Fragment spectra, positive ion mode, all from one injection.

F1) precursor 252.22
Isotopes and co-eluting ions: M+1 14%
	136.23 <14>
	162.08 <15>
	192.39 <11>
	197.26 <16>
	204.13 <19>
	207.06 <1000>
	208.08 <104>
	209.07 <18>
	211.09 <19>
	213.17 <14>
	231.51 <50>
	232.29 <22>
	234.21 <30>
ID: Best ion formula, uncertain: C12H30NO4+. The call may need more than this one scan. Eluted at 20.3 min. CE 35.

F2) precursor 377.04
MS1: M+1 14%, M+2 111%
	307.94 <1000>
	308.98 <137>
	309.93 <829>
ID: Best ion formula, uncertain: C15H17Cl3N3O2+. The selected precursor is its M+1 isotope peak. Eluted at 23.3 min. CE 35.

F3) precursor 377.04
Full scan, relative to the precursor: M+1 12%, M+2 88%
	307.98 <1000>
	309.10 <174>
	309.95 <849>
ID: Best ion formula, uncertain: C15H17Cl3N3O2+. The selected precursor is its M+1 isotope peak. Eluted at 23.0 min. CE 35.

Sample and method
Source given for the study: Lotus japonicus
MS platform: LTQ-FT (Thermo Fisher Scientific)
Run details: tissue: leaf; ecotype: MG-20; organism: Lotus japonicus
Title: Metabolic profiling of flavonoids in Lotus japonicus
